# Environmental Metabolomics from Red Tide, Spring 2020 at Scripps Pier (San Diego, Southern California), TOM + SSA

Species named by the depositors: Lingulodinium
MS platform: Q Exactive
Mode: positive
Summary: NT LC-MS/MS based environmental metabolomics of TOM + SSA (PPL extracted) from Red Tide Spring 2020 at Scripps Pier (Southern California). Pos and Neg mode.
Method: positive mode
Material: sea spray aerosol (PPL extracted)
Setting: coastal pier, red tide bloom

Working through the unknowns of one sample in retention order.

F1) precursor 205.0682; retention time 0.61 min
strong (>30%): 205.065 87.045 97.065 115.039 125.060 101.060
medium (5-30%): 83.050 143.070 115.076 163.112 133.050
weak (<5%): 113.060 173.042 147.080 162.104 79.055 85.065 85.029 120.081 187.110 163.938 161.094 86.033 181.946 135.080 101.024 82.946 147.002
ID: Fragments with one fitting formula: 133.050 C5H9O4+. Tentative formulas, best first: C6H14NaO6+ 0.50. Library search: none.

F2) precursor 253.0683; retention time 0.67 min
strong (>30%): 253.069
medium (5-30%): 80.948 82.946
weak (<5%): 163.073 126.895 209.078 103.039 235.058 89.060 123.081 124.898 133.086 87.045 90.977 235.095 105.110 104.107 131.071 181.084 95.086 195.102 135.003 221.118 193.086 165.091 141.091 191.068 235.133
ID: Neutral losses: H2O to 235.058, CO2 to 209.078. Best ion formula, uncertain: C10H14NaO6+. Another ion of the same compound would help confirm this.

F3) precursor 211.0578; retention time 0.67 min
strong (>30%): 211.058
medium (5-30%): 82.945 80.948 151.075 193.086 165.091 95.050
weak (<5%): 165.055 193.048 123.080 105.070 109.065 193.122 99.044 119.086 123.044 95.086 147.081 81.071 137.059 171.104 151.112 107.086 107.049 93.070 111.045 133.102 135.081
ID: Neutral losses: H2O to 193.048. Fragments with one fitting formula: 109.065 C7H9O+, 99.044 C5H7O2+, 95.050 C6H7O+. No formula scored well. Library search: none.

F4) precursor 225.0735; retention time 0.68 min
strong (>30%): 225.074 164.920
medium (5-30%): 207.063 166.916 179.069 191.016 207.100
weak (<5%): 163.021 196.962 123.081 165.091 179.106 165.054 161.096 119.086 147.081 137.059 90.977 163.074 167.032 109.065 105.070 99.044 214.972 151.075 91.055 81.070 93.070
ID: Neutral losses: H2O to 207.063. Best ion formula, uncertain: C9H14NaO5+. A better scan would help confirm this.

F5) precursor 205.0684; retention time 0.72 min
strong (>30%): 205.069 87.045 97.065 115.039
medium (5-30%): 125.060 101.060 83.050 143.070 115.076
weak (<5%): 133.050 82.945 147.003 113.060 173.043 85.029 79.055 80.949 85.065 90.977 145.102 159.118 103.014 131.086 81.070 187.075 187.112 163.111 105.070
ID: Fragments with one fitting formula: 133.050 C5H9O4+. Tentative formulas, best first: C6H14NaO6+ 0.31. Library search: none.

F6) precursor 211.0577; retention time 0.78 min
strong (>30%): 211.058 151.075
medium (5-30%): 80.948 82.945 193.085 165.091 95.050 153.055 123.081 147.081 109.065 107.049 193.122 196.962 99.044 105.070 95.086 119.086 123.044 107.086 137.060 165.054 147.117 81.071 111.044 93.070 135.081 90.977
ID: Fragments with one fitting formula: 109.065 C7H9O+, 99.044 C5H7O2+, 95.050 C6H7O+. No formula scored well. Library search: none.

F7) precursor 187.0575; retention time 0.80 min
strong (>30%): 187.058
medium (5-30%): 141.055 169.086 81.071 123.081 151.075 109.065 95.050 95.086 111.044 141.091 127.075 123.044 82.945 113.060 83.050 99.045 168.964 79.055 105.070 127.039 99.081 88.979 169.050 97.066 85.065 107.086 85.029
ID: Best ion formula, uncertain: C6H12NaO5+.

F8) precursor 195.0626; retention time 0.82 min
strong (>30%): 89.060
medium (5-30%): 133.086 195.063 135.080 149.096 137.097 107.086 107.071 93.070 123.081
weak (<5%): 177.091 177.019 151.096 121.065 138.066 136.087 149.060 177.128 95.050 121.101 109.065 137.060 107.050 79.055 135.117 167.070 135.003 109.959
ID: Best ion formula, uncertain: C8H12NaO4+. Possibly formed in the source. Confidence 0.66.

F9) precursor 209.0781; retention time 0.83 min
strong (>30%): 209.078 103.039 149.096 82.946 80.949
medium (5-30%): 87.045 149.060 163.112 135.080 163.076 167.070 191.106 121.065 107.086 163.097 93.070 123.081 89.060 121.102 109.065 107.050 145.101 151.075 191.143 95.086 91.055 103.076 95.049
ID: Best ion formula, uncertain: C9H14NaO4+. Confidence 0.59.

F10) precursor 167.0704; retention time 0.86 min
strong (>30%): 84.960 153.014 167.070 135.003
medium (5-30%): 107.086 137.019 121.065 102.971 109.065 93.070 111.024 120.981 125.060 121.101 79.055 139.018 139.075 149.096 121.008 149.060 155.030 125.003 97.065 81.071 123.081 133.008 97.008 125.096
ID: Neutral losses: CO to 139.075, C2H2O to 125.060, CH2O2 to 121.065, C2H2O3 to 93.070. Best ion formula, uncertain: C9H11O3+. Some main peaks are unassigned, so the spectrum may be mixed.

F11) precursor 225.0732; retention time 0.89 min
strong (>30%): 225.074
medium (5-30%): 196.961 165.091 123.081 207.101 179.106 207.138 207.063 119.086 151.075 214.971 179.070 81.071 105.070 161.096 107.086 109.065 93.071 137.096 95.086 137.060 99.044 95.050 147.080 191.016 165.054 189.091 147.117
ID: Neutral losses: H2O to 207.063. Likely formula C9H14O5 ([M+Na]+, ion C9H14NaO5+). Confidence 0.81.

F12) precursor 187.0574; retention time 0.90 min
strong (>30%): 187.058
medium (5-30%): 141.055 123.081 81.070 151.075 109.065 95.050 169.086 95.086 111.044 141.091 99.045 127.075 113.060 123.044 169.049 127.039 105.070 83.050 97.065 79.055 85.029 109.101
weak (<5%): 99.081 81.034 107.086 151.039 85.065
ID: Best ion formula, uncertain: C6H12NaO5+.

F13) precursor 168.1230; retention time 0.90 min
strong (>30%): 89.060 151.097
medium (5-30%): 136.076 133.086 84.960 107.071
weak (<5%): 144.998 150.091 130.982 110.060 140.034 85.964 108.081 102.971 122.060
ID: Neutral losses: NH3 to 151.097. Likely Triethylene glycol, OCCOCCOCCO (C6H14O4, [M+NH4]+). Confidence 0.80.
Ranked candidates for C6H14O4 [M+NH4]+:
  Triethylene glycol, OCCOCCOCCO 0.80
  something else 0.20

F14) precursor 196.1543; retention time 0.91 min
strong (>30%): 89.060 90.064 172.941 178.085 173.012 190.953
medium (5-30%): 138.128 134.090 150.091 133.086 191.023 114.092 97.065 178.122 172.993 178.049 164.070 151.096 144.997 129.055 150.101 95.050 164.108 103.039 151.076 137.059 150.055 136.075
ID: Neutral losses: C2H7N to 151.096. Best ion formula, uncertain: C8H22NO4+. This spectrum alone may not be enough to confirm it. Some main peaks are unassigned, so the spectrum may be mixed.

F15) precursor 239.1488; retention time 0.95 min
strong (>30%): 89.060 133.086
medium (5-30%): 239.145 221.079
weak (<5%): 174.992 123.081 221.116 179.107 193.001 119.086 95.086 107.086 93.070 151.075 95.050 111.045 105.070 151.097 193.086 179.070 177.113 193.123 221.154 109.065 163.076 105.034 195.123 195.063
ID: Tentatively pentaethylene glycol, OCCOCCOCCOCCOCCO or a related isomer (C10H22O6, [M+H]+). Confidence 0.58.
Ranked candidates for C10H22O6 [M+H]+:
  pentaethylene glycol, OCCOCCOCCOCCOCCO 0.43
  something else 0.57
